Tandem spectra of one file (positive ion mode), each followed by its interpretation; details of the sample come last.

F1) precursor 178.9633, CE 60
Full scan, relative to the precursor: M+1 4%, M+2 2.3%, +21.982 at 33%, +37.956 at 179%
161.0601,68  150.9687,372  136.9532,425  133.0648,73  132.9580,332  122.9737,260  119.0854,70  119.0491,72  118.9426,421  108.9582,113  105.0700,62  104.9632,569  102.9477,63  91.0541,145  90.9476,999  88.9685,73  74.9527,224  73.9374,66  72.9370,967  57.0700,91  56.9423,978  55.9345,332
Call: Reads as inorganic or metal-containing ion. Confidence 0.80. RT 14.1 min.

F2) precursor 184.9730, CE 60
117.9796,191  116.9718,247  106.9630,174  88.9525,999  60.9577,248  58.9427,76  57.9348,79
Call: Reads as inorganic or metal-containing ion. Confidence 0.80. The spectrum may be mixed. RT 10.9 min.

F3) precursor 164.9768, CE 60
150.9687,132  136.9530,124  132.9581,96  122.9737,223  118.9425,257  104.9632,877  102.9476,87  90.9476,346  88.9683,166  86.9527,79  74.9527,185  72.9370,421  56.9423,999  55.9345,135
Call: Reads as inorganic or metal-containing ion. Confidence 0.80. The spectrum may be mixed. RT 13.4 min.

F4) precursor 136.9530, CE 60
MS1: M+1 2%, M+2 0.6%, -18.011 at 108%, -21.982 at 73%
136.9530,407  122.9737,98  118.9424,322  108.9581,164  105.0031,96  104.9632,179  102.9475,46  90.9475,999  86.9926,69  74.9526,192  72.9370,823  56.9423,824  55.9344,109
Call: Reads as inorganic or metal-containing ion. Confidence 0.80. RT 14.3 min.

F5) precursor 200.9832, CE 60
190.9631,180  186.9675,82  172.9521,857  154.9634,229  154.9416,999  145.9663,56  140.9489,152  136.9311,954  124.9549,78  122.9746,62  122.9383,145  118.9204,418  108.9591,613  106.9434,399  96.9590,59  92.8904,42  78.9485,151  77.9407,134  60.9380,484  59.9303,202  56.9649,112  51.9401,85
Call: Reads as inorganic or metal-containing ion. Confidence 0.80. The spectrum may be mixed. RT 10.9 min.

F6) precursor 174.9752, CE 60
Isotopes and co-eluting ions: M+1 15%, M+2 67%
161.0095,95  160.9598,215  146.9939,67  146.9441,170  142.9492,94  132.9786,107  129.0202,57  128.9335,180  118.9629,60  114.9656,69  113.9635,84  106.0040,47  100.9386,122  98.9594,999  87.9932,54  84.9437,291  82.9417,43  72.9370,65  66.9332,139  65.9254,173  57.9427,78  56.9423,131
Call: Reads as inorganic or metal-containing ion. Confidence 0.80. RT 10.6 min.

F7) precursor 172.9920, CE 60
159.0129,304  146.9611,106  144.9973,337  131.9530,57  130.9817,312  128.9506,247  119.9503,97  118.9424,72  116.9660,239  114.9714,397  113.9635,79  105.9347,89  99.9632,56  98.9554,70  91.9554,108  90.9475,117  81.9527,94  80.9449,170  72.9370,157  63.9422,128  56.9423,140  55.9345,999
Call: Reads as inorganic or metal-containing ion. Confidence 0.80. The spectrum may be mixed. RT 15.0 min.

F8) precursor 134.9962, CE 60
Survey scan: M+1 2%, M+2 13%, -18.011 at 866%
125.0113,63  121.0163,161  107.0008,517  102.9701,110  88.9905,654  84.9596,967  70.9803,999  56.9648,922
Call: Reads as calcium adduct ion (CaC2H7O4+). Confidence 0.78. RT 10.8 min.

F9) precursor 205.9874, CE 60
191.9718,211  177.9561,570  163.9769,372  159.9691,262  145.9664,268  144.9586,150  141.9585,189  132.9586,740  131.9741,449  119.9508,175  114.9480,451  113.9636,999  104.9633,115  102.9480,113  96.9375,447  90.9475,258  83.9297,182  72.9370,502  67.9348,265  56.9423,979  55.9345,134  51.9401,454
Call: Reads as inorganic or metal-containing ion. Confidence 0.80. RT 13.0 min.

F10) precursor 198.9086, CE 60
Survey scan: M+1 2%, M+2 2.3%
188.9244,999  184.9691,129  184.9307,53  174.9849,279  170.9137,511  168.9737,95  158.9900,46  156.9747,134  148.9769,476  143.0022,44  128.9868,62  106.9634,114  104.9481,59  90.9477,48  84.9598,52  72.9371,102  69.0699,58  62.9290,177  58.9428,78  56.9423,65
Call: Reads as inorganic or metal-containing ion. Confidence 0.80. RT 13.5 min.

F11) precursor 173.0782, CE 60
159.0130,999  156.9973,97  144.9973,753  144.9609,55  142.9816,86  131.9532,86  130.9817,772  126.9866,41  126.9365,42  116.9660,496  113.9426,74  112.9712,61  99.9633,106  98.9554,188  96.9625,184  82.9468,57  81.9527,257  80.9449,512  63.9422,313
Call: Reads as inorganic or metal-containing ion. A better scan would help confirm this. Confidence 0.78. The spectrum may be mixed. RT 12.6 min.

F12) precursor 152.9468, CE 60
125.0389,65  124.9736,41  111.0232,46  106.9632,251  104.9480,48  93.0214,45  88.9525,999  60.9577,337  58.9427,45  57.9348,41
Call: Reads as inorganic or metal-containing ion. Confidence 0.80. The spectrum may be mixed. RT 12.3 min.

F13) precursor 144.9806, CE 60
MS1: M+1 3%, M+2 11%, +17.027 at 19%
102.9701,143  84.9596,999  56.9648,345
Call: Reads as inorganic or metal-containing ion. Confidence 0.80. RT 11.5 min.

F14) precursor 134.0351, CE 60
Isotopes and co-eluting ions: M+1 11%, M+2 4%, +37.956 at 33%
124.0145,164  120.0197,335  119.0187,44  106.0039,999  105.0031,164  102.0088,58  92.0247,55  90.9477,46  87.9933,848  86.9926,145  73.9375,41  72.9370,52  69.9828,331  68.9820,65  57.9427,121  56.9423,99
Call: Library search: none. Formula: undetermined. Losses from the precursor: C2H4 to 106.0039, C2H6O to 87.9933. RT 13.1 min.

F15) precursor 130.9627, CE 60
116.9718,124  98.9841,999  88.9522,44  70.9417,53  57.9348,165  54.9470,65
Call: Reads as inorganic or metal-containing ion. Confidence 0.65. The spectrum may be mixed. RT 13.2 min.

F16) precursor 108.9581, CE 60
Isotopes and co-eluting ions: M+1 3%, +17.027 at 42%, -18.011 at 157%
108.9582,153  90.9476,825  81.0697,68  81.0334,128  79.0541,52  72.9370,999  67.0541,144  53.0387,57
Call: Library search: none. Formula: undetermined. Losses from the precursor: H2O to 90.9476, 2 H2O to 72.9370. RT 14.2 min.

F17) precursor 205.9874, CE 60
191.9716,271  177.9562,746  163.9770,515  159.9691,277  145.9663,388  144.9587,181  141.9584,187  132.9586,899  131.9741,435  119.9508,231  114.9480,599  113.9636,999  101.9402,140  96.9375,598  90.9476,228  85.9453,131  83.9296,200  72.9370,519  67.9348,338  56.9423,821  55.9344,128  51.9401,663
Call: Reads as inorganic or metal-containing ion. Confidence 0.80. RT 11.7 min.

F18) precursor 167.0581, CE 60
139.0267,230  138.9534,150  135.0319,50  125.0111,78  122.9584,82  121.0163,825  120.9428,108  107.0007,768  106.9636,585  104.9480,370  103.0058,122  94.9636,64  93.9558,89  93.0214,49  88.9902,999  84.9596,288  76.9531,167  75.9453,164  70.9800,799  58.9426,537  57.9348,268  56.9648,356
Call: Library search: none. Formula: undetermined. Losses from the precursor: C2H6O to 121.0163. The spectrum may be mixed. RT 12.8 min.

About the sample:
Instrument: Thermo Q Exactive Orbitrap
Run details: material: cytokinins mix; method: positive mode; run type: standard; chromatography: Reversed phase; ACQUITY UPLC BEH C18 (100 x 2.1mm,1.7um)
Title: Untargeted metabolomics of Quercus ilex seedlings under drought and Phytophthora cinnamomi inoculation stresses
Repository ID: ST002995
